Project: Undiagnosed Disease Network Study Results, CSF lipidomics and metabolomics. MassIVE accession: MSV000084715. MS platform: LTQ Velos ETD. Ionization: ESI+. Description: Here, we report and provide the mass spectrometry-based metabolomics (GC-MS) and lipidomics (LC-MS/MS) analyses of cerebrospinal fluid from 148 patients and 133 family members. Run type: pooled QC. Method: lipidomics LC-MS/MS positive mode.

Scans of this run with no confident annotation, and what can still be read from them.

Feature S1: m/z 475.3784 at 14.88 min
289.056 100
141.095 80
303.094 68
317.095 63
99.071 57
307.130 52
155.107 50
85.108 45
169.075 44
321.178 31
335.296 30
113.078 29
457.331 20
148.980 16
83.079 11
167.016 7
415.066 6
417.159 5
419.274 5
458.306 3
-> Tentative composition C30H51O4+. Much of the strong signal is not assigned to this ion.

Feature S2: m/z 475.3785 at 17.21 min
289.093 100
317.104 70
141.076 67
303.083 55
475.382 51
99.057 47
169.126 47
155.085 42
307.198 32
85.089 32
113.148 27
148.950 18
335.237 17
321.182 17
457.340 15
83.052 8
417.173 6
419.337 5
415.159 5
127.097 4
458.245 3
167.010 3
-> Tentative composition C30H51O4+. This scan alone may not settle the call. Much of the strong signal is not assigned to this ion.

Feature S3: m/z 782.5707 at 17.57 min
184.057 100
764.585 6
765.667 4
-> Composition C44H81NO8P+; not identified further.

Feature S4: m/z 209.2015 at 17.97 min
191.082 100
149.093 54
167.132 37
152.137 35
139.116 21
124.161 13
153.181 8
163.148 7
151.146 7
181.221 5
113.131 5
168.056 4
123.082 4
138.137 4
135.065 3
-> Low-mass fragments fit 163.148 C12H19+.

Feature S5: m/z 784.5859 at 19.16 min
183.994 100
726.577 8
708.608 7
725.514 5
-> Tentatively the lipid PC O-36:4;O (C44H82NO8P, [M+H]+). This ion alone may not settle the call.
Assigned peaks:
m/z 725.514 C41H74O8P+

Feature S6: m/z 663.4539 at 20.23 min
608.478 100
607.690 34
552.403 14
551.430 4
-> Composition C42H64O4P+; not identified further. This scan alone may not settle the call.

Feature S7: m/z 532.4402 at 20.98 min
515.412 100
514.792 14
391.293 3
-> Tentative composition C30H62NO4S+.
Assigned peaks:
m/z 515.412 C30H59O4S+

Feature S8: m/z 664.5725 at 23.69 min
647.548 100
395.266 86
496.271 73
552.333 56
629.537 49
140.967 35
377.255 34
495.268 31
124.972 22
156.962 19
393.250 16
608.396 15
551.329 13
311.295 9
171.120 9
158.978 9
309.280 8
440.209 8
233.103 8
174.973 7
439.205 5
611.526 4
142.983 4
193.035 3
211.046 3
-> Losses from the precursor: NH3 to 647.548, H2O + NH3 to 629.537.

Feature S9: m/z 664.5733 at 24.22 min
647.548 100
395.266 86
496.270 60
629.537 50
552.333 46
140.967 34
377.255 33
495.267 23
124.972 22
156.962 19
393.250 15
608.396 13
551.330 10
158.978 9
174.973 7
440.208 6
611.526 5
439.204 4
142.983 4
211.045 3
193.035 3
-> Reads as inorganic or metal-containing ion. This scan alone may not settle the call.

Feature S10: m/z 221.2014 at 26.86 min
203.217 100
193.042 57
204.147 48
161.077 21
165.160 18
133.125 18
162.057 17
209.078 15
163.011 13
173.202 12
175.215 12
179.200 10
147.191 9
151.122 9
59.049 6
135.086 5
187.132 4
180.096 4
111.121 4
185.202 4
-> Low-mass fragments fit 173.202 C10H25N2+.

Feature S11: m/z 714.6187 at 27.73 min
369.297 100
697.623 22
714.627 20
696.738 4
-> Tentative composition C49H80NO2+. This scan alone may not settle the call. Much of the strong signal is not assigned to this ion.

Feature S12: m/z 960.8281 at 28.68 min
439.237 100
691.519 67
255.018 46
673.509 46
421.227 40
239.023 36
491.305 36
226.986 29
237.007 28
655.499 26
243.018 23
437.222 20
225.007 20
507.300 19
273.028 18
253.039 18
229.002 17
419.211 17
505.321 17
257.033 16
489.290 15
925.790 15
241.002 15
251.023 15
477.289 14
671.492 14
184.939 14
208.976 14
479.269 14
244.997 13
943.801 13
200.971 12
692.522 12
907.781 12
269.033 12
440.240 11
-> Losses from the precursor: NH3 to 943.801, H2O + NH3 to 925.790.

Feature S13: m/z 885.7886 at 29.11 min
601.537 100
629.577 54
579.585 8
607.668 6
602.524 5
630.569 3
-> Composition C55H106NaO6+; not identified further. This scan alone may not settle the call.
